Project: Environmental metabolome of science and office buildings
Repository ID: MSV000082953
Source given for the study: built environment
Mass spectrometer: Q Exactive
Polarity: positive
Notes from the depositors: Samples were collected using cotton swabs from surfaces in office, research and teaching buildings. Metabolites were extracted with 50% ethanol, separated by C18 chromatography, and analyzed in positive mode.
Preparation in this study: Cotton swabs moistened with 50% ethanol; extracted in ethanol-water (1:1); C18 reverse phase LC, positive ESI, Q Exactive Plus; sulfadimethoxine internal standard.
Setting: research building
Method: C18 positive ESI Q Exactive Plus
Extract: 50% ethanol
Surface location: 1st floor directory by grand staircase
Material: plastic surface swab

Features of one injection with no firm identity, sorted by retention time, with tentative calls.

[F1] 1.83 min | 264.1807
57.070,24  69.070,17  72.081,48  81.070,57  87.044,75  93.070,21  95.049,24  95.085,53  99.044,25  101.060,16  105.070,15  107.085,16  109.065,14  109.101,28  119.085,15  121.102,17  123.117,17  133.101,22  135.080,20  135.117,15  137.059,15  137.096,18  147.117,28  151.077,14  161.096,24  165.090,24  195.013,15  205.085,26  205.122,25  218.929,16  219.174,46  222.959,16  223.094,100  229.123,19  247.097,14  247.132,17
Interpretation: Tentative composition C12H26NO5+. This ion alone may not settle the call.
Peak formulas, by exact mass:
  165.090 C10H13O2+
  161.096 C11H13O+
  147.117 C11H15+
  137.096 C9H13O+
  137.059 C8H9O2+
  135.117 C10H15+
  135.080 C9H11O+
  133.101 C10H13+
  123.117 C9H15+
  121.102 C9H13+
  119.085 C9H11+
  109.101 C8H13+
  109.065 C7H9O+
  107.085 C8H11+
  105.070 C8H9+
  101.060 C5H9O2+
  99.044 C5H7O2+
  95.085 C7H11+
  95.049 C6H7O+
  93.070 C7H9+
  87.044 C4H7O2+
  81.070 C6H9+
  72.081 C4H10N+
  69.070 C5H9+
  57.070 C4H9+

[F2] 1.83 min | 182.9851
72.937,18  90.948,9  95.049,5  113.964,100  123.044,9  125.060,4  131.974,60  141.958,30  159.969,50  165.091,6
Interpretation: Likely inorganic or metal-containing ion.

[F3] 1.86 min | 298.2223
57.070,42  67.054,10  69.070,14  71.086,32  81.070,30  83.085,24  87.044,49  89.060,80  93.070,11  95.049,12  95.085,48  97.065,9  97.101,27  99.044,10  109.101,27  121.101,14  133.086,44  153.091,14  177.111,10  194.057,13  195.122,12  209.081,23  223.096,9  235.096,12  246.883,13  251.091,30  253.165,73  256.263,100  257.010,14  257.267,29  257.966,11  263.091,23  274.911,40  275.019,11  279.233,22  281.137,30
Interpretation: Ion C13H32NO6+, likely [M+NH4]+ of C13H28O6; structure open. A better scan would help confirm this.
Peak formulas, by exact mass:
  253.165 C11H25O6+
  195.122 C8H19O5+
  153.091 C9H13O2+
  133.086 C6H13O3+
  121.101 C9H13+
  109.101 C8H13+
  99.044 C5H7O2+
  97.101 C7H13+
  97.065 C6H9O+
  95.085 C7H11+
  95.049 C6H7O+
  93.070 C7H9+
  89.060 C4H9O2+
  87.044 C4H7O2+
  83.085 C6H11+
  81.070 C6H9+
  71.086 C5H11+
  69.070 C5H9+
  67.054 C5H7+
  57.070 C4H9+

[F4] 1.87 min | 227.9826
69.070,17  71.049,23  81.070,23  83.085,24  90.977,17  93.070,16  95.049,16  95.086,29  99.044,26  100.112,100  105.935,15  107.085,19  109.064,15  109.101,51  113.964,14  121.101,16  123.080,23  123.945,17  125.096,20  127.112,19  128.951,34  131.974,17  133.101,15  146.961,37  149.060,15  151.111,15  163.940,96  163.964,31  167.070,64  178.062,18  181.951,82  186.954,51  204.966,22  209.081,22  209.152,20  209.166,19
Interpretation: Reads as iron adduct ion (FeC6H8N2O4+). A better scan would help confirm this.

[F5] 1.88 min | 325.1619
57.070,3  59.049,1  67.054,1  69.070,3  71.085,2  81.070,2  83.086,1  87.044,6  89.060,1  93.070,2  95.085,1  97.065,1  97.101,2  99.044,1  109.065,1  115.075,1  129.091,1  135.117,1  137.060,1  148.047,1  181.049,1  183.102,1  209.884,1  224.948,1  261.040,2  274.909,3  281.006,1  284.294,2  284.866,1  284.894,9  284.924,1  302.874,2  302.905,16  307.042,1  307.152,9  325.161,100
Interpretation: Tentative composition C15H26NaO6+. A better scan would help confirm this.

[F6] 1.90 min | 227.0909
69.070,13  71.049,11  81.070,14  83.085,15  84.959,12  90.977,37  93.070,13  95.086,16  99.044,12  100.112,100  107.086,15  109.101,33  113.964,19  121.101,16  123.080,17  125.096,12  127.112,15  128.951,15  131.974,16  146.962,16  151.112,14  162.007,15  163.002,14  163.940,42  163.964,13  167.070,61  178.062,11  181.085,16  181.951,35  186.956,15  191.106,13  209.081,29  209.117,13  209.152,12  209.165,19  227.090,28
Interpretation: Ion C11H15O5+, likely [M+H]+ of C11H14O5; structure open.

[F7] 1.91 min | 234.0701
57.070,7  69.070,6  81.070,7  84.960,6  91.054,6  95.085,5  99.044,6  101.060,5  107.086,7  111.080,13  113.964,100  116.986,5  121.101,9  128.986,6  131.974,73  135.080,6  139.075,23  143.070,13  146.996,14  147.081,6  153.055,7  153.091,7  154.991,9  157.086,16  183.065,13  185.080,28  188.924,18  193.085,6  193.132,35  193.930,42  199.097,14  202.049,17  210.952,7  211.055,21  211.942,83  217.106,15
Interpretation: Low-mass fragments fit 107.086 C8H11+, 91.054 C7H7+, 81.070 C6H9+.

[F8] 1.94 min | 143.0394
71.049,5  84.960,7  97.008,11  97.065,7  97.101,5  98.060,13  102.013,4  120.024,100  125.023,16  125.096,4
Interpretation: Low-mass fragments fit 98.060 C5H8NO+, 97.065 C6H9O+.
